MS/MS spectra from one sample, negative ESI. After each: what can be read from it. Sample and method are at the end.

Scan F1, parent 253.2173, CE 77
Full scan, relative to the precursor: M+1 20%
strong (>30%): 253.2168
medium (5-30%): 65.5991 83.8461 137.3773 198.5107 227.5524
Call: Composition C16H29O2-; not identified further. This scan alone may not settle the call. RT = 8.7 min

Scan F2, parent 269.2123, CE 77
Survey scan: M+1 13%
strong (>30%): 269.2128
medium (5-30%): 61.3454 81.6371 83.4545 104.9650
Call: Tentative composition C16H29O3-. This scan alone may not settle the call. RT = 8.7 min

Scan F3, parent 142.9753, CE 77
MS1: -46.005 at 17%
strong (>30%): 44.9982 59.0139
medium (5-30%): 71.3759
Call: Likely salt cluster ion: C3H4O4K-. Estimated probability 0.97. RT = 8.7 min

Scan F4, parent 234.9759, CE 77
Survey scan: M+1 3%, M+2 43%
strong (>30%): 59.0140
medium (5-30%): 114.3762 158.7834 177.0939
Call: Reads as inorganic or metal-containing ion. This scan alone may not settle the call. Estimated probability 0.78. RT = 8.7 min

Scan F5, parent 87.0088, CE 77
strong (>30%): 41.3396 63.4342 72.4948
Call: Composition C3H3O3-; not identified further. This scan alone may not settle the call. Some main peaks are unassigned, so the spectrum may be mixed. RT = 8.7 min

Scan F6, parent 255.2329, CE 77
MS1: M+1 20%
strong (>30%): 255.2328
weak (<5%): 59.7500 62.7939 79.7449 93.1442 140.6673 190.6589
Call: Tentative composition C16H31O2-. This scan alone may not settle the call. RT = 8.7 min

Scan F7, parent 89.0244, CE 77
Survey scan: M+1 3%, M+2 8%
strong (>30%): 43.0189 [C2H3O- (CH2O2 lost)] 89.0245 [precursor]
weak (<5%): 40.8777 41.0033 [C2HO- (CH4O2 lost)] 42.3483 43.6740 55.8699 70.4756 75.3669 80.5111
Call: Composition C3H5O3-; not identified further. Estimated probability 1.00. RT = 8.7 min

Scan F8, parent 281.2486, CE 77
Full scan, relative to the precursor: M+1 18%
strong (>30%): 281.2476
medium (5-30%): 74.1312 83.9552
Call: Tentative composition C18H33O2-. This scan alone may not settle the call. RT = 8.7 min

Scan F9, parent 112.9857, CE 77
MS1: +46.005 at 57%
strong (>30%): 68.9958 [CF3- (CO2 lost)]
medium (5-30%): 48.5630 56.5642 74.4154 112.9857 [precursor]
Call: Likely formula C2HF3O2 ([M-H]-, ion C2F3O2-). Likely class: Carboxylic acids and derivatives. This scan alone may not settle the call. Estimated probability 0.92. RT = 8.7 min.
Chance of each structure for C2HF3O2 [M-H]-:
- Trifluoroacetic acid, O=C(O)C(F)(F)F: 0.45
- 2,2-difluoro-2-hydroxyacetyl fluoride, O=C(F)C(O)(F)F: 0.09
- fluoro 2,2-difluoroacetate, O=C(OF)C(F)F: 0.04
- none of these: 0.42

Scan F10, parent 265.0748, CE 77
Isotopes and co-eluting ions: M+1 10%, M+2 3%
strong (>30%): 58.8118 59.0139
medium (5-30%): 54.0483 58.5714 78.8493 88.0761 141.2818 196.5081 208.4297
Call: Tentative composition C10H17O6S-. This scan alone may not settle the call. Some main peaks are unassigned, so the spectrum may be mixed. RT = 8.7 min

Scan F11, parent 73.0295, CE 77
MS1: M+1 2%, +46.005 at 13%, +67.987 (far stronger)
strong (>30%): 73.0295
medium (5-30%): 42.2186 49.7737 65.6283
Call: Tentative composition C3H5O2-. This scan alone may not settle the call. RT = 8.7 min

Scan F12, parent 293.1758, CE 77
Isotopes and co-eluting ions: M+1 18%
strong (>30%): 220.1469 221.1549 236.1056
medium (5-30%): 50.9567 71.0139 113.8822 116.0518 195.7787 283.8505
Call: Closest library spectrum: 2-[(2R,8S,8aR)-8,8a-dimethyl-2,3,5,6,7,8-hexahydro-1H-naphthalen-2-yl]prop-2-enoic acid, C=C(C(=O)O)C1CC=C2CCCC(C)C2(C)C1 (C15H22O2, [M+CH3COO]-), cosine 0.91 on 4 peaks; too weak to name it. Candidate ion formulas, none certain: C17H25O4-, score 0.90. Top candidate: [M+CH3COO]- of C15H22O2. Assuming C17H25O4-: fragments: 221.1549 C14H21O2-, 71.0139 C3H3O2-. RT = 8.7 min

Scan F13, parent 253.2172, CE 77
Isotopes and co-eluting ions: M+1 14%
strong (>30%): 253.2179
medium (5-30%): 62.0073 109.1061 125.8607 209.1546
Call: Likely formula C16H30O2 ([M-H]-, ion C16H29O2-). RT = 8.7 min

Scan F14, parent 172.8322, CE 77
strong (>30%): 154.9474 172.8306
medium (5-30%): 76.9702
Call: Reads as inorganic or metal-containing ion. This scan alone may not settle the call. Estimated probability 0.78. RT = 8.7 min

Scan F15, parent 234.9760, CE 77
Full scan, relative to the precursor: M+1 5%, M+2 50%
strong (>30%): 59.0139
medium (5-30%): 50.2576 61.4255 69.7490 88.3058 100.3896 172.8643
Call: Reads as inorganic or metal-containing ion. This scan alone may not settle the call. Estimated probability 0.78. RT = 8.7 min

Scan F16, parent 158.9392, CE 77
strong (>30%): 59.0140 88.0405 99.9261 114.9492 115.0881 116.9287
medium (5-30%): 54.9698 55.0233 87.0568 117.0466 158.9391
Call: Reads as inorganic or metal-containing ion. This scan alone may not settle the call. Estimated probability 0.78. The spectrum may be mixed. RT = 8.8 min

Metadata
Species: Escherichia coli
MS platform: Thermo Orbitrap Exploris 240
Sample metadata: time: 2 h; dose: 4x MIC; strain: clinical isolate; material: bacterial cell pellet
Title: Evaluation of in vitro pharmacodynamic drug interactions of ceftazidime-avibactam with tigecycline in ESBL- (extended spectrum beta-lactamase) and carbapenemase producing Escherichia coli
